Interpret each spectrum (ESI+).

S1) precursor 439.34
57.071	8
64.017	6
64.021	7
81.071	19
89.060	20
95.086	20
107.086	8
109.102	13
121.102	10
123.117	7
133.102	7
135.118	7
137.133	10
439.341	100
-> By mass alone: 137.133 C10H17+, 133.102 C10H13+, 123.117 C9H15+, 109.102 C8H13+, 107.086 C8H11+, 95.086 C7H11+, 89.060 C4H9O2+. Often a marker: 89.060 (polyethylene glycol unit); isomers are possible. Formula: undetermined. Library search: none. It comes off at 8.4 min.

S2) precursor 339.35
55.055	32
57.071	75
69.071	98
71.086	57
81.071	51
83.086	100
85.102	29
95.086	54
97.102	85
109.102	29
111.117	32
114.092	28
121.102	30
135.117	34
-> By mass alone: 114.092 C6H12NO+, 111.117 C8H15+, 109.102 C8H13+, 97.102 C7H13+, 95.086 C7H11+, 85.102 C6H13+, 83.086 C6H11+, 81.071 C6H9+, 71.086 C5H11+, 69.071 C5H9+. Formula: undetermined. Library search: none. It comes off at 8.4 min.

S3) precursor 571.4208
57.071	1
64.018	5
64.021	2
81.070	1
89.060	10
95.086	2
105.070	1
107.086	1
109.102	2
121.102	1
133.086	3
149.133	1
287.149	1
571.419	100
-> By mass alone: 149.133 C11H17+, 133.086 C6H13O3+, 109.102 C8H13+, 107.086 C8H11+, 105.070 C8H9+, 95.086 C7H11+, 89.060 C4H9O2+, 81.070 C6H9+, 57.071 C4H9+. Often a marker: 133.086 (polyethylene glycol unit), 89.060 (polyethylene glycol unit); isomers are possible. Formula: undetermined. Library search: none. It comes off at 8.5 min.

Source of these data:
Organism or sample type: Euphorbiaceae
Mass spectrometer: Q-Exactive Plus
Study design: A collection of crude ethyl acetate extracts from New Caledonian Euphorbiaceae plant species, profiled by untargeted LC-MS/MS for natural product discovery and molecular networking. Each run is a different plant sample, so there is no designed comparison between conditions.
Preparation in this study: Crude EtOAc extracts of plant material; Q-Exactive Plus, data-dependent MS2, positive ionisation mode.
Material: plant crude extract
Setting: New Caledonia
Extract: ethyl acetate
Method: Q-Exactive Plus, ddMS2, positive mode
Project: New Caledonian Euphorbiaceae part1
Keywords: euphorbiaceae, new-caledonia
